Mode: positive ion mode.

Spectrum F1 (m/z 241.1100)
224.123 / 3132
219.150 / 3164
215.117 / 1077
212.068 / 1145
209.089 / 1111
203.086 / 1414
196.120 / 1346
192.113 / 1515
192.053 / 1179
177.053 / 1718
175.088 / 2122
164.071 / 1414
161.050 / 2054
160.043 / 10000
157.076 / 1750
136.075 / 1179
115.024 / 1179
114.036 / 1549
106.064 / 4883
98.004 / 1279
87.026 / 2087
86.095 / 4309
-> By mass alone: 157.076 C10H9N2+, 106.064 C7H8N+. tR 3.1 min.

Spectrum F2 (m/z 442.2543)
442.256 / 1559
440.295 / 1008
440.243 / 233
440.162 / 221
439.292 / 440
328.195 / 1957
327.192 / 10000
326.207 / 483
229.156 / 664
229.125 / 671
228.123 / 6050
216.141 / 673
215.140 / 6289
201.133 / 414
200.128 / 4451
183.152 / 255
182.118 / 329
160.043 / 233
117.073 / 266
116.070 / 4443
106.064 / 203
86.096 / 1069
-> [M+H]+ of C21H35N3O7; a weak lead is COC(=O)CCC(=O)NC(CC(C)C)C(=O)NC(C(=O)N1CCCC1C(=O)O)C(C)C or something close to it. Likely class: Carboxylic acids and derivatives. Estimated probability 0.52. tR 3.3 min.
Chance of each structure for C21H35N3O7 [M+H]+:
  COC(=O)CCC(=O)NC(CC(C)C)C(=O)NC(C(=O)N1CCCC1C(=O)O)C(C)C 0.11
  CC(C)CC(NC(=O)CCCC(=O)O)C(=O)NC(C(=O)N1CCCC1C(=O)O)C(C)C (in silico) 0.03
  something else 0.86
Peak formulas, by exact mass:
  442.256: precursor
  327.192: C16H27N2O5+
  326.207: C16H28N3O4+
  229.156: C11H21N2O3+
  228.123: C11H18NO4+
  215.140: C10H19N2O3+
  200.128: C10H18NO3+
  116.070: C5H10NO2+
  86.096: C5H12N+

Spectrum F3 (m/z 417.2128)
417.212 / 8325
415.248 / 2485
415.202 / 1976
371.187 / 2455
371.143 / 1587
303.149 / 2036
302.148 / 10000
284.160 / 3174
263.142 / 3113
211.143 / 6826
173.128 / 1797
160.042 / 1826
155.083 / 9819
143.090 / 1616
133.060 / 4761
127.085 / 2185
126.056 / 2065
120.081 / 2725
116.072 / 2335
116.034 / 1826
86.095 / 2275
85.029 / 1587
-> Best ion formula, uncertain: C21H29N4O5+. This scan alone may not settle the call. tR 3.0 min.

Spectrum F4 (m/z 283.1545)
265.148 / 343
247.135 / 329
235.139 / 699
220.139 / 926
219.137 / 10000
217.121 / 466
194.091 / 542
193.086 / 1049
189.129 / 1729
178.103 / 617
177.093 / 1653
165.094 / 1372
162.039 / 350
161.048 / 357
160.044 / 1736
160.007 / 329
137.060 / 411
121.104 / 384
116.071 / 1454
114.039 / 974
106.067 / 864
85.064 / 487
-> The ion is C15H23O5+. This scan alone may not settle the call. Estimated probability 0.93. tR 3.2 min.
Peak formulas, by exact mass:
  219.137: C14H19O2+ (loss of CH2O2 + H2O)
  217.121: C14H17O2+ (loss of CH6O3)
  193.086: C11H13O3+ (loss of C4H10O2)
  137.060: C8H9O2+
  85.064: C5H9O+

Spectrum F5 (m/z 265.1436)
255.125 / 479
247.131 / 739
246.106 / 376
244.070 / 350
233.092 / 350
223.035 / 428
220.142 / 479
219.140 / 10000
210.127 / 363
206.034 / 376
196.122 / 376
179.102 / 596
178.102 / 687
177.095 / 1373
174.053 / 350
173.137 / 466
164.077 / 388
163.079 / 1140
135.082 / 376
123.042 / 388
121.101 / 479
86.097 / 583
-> Ion C15H21O4+, likely [M+H]+ of C15H20O4; structure open. tR 3.2 min.

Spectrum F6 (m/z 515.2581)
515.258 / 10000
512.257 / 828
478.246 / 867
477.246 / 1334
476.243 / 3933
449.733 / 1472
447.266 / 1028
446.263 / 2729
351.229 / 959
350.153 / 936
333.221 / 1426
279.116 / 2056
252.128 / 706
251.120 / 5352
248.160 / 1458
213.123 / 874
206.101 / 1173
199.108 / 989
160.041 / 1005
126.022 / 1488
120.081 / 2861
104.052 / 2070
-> By mass alone: 120.081 C8H10N+. tR 3.2 min.

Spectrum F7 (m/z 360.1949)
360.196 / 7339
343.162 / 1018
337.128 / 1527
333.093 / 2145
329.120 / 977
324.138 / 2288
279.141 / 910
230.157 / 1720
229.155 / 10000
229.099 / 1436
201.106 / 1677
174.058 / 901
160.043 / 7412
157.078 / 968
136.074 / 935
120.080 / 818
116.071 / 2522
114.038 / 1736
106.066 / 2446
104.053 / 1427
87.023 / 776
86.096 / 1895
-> Ion C16H30N3O4S+, likely [M+H]+ of C16H29N3O4S; structure open. Estimated probability 0.82. tR 3.2 min.
Chance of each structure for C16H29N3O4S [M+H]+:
  Met-Pro-Ile, CCC(C)C(NC(=O)C1CCCN1C(=O)C(N)CCSC)C(=O)O 0.14
  CSCCC(N)C(=O)N1CCC(C(=O)NC(C(=O)O)C(C)C)CC1 0.13
  CSCCC(N)C(=O)NCC1CCC(C(=O)NC(C)C(=O)O)CC1 0.11
  Met-Pro-Leu, CSCCC(N)C(=O)N1CCCC1C(=O)NC(CC(C)C)C(=O)O 0.07
  something else 0.55
Peak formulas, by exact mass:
  360.196: precursor
  229.155: C11H21N2O3+
  201.106: C9H17N2OS+
  174.058: C7H12NO2S+
  160.043: C6H10NO2S+
  116.071: C5H10NO2+
  114.038: C5H8NS+
  104.053: C4H10NS+
  86.096: C5H12N+

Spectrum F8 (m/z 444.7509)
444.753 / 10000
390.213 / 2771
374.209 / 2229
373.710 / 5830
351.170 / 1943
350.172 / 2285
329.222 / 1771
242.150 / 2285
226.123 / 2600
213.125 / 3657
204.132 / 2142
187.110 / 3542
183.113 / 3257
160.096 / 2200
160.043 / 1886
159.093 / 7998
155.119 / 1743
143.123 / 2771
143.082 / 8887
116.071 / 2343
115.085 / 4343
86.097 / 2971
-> By mass alone: 155.119 C8H15N2O+, 116.071 C5H10NO2+, 86.097 C5H12N+. tR 3.1 min.

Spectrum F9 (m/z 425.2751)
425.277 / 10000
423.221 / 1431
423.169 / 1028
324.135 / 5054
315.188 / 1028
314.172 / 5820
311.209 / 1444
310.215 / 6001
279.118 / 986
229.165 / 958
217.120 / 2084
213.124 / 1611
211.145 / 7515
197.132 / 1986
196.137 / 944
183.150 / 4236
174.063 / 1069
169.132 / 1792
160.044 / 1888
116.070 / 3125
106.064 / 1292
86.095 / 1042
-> Best ion formula, uncertain: C21H37N4O5+. Estimated probability 0.58. tR 3.0 min.
Peak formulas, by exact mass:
  425.277: precursor
  314.172: C14H24N3O5+
  229.165: C10H21N4O2+
  217.120: C9H17N2O4+
  213.124: C10H17N2O3+
  211.145: C11H19N2O2+
  197.132: C15H17+
  116.070: C5H10NO2+

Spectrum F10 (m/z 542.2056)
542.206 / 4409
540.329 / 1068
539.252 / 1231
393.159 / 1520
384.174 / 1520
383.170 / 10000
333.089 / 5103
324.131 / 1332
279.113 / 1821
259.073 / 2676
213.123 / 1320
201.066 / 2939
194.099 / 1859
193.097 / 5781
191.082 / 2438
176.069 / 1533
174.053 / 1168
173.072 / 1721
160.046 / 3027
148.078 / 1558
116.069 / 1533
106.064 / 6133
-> By mass alone: 106.064 C7H8N+. tR 3.2 min.

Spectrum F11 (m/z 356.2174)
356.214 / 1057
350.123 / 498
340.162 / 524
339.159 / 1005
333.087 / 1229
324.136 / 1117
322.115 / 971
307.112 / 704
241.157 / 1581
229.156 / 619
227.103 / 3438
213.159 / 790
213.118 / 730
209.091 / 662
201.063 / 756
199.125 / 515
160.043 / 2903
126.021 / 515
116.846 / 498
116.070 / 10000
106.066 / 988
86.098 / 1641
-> Best ion formula, uncertain: C17H30N3O5+. Estimated probability 0.60. tR 3.1 min.
Peak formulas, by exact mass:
  356.214: precursor
  241.157: C15H19N3+•
  229.156: C11H21N2O3+
  227.103: C10H15N2O4+
  213.159: C11H21N2O2+
  209.091: C10H13N2O3+
  116.070: C5H10NO2+

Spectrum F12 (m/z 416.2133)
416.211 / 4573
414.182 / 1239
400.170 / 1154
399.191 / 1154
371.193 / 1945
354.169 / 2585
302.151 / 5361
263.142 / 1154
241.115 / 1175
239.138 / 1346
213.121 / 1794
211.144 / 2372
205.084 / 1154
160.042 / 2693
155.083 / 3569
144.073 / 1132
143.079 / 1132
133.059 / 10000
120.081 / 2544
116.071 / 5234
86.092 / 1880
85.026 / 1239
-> Neutral losses: CH3NO to 371.193. By mass alone: 120.081 C8H10N+, 116.071 C5H10NO2+. tR 3.0 min.

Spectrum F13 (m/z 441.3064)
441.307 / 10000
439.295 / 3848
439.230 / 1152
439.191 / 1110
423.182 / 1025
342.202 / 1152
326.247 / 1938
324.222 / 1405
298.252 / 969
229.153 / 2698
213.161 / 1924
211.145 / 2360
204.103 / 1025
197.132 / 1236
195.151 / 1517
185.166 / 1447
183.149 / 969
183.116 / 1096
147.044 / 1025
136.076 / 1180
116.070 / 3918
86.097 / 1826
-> Best ion formula, uncertain: C22H41N4O5+. Estimated probability 0.58. tR 3.0 min.
Peak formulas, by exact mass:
  441.307: precursor
  342.202: C16H28N3O5+ (loss of C6H13N)
  298.252: C21H32N+
  229.153: C11H21N2O3+
  213.161: C11H21N2O2+
  211.145: C11H19N2O2+
  197.132: C15H17+
  183.149: C10H19N2O+
  183.116: C14H15+
  147.044: C9H7O2+
  136.076: C8H10NO+
  116.070: C5H10NO2+
  86.097: C5H12N+

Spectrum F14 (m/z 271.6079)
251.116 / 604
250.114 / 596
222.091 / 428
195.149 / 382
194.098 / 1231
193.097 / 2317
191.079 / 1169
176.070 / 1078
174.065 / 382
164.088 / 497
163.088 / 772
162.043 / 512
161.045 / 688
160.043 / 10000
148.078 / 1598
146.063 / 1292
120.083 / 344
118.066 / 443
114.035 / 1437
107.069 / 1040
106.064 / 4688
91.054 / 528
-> No annotation. tR 3.1 min.

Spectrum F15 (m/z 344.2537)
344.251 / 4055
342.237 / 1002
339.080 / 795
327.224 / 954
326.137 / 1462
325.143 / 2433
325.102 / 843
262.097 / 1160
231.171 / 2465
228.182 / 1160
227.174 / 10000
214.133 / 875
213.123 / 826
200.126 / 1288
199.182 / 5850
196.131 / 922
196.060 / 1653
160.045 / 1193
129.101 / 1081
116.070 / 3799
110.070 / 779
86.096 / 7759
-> Best ion formula, uncertain: C17H34N3O4+. This scan alone may not settle the call. tR 3.0 min.

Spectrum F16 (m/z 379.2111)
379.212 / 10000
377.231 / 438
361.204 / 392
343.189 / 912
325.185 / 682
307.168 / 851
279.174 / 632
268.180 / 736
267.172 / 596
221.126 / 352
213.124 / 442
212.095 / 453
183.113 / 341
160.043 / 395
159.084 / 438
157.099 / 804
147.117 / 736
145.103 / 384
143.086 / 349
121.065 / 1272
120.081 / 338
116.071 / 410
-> Neutral losses: 2 H2O to 343.189. By mass alone: 147.117 C11H15+, 143.086 C11H11+, 121.065 C8H9O+, 120.081 C8H10N+, 116.071 C5H10NO2+. tR 3.2 min.

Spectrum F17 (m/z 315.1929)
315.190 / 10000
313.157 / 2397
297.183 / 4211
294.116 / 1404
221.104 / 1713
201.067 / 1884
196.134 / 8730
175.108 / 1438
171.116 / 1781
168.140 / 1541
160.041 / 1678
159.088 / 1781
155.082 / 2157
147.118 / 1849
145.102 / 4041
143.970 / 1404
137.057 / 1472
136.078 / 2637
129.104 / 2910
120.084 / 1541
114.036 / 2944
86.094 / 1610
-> Formula candidates: C15H27N2O5+ (49% of fragment height). Neutral losses: H2O to 297.183. By mass alone: 171.116 C13H15+, 147.118 C11H15+, 145.102 C11H13+. tR 3.1 min.

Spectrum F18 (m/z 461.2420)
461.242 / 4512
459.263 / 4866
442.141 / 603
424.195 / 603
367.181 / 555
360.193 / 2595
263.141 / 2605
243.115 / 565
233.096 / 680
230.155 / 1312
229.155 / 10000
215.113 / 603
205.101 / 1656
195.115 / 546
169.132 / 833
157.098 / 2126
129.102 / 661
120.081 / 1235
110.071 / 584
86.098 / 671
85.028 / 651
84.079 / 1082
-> Ion C20H37N4O6S+, likely [M+H]+ of C20H36N4O6S; structure open. Likely class: Carboxylic acids and derivatives. This scan alone may not settle the call. Estimated probability 0.85. tR 3.2 min.
Peak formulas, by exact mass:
  461.242: precursor
  230.155: C15H20NO+
  229.155: C11H21N2O3+
  215.113: C8H15N4O3+
  157.098: C7H13N2O2+
  129.102: C6H13N2O+
  120.081: C8H10N+
  110.071: C5H8N3+
  85.028: C4H5O2+

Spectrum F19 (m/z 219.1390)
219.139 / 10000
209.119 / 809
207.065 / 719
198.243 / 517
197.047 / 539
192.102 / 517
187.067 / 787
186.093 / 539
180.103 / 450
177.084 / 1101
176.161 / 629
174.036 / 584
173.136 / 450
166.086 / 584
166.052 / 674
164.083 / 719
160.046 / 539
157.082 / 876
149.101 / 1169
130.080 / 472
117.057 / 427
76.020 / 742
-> Best ion formula, uncertain: C14H19O2+. This scan alone may not settle the call. tR 3.2 min.

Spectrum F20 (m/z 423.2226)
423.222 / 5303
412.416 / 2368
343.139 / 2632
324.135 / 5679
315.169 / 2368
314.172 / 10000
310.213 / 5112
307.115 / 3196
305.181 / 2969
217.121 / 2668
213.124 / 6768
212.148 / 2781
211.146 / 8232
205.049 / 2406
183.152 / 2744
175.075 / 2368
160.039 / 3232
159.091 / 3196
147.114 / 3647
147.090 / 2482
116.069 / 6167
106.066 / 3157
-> Ion C20H31N4O6+, likely [M+H]+ of C20H30N4O6; structure open. This scan alone may not settle the call. Estimated probability 0.77. tR 3.0 min.
Chance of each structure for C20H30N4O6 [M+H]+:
  CC(C)CC(NC(=O)CNC(=O)C(Cc1ccccc1)NC(=O)C(N)CO)C(=O)O (in silico) 0.07
  CCC(C)C(NC(=O)CNC(=O)C(Cc1ccccc1)NC(=O)C(N)CO)C(=O)O (in silico) 0.04
  something else 0.89
Peak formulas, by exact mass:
  423.222: precursor
  343.139: C17H19N4O4+ (loss of C3H12O2)
  324.135: C18H18N3O3+ (loss of C2H13NO3)
  315.169: C18H23N2O3+
  310.213: C16H28N3O3+
  307.115: C14H17N3O5+•
  305.181: C12H25N4O5+
  213.124: C10H17N2O3+
  205.049: C11H9O4+
  175.075: C11H11O2+
  160.039: C9H6NO2+
  159.091: C10H11N2+
  147.114: C6H15N2O2+

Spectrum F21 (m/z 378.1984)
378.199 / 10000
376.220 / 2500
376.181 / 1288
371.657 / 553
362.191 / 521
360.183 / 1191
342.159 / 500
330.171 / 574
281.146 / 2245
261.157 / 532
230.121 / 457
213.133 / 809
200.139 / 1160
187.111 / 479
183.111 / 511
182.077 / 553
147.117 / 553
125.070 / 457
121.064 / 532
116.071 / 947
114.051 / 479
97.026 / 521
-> Best ion formula, uncertain: C17H29N3NaO5+. This ion alone may not settle the call. tR 3.1 min.

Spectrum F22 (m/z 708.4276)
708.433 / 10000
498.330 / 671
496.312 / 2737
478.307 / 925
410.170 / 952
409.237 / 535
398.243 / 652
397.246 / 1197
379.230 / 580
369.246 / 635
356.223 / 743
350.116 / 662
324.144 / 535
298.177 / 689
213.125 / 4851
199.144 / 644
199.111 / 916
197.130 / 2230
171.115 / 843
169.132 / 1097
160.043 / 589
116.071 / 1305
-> Ion C34H58N7O9+, likely [M+H]+ of C34H57N7O9; structure open. Estimated probability 0.75. tR 3.1 min.
Chance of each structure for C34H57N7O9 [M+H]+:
  CC(C)C(NC(=O)C(NC(=O)C1CCCN1C(=O)C(N)C(C)O)C(C)C)C(=O)NC(C(=O)N1CCCC1C(=O)N1CCCC1C(=O)O)C(C)C 0.38
  something else 0.62
Peak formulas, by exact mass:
  708.433: precursor
  496.312: C24H42N5O6+
  410.170: C19H26N2O8+•
  409.237: C26H33O4+
  398.243: C23H32N3O3+
  379.230: C14H31N6O6+
  213.125: C13H15N3+•
  199.144: C10H19N2O2+
  199.111: C14H15O+
  116.071: C5H10NO2+

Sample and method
Species: Mus musculus
Acquired on: maXis
Preparation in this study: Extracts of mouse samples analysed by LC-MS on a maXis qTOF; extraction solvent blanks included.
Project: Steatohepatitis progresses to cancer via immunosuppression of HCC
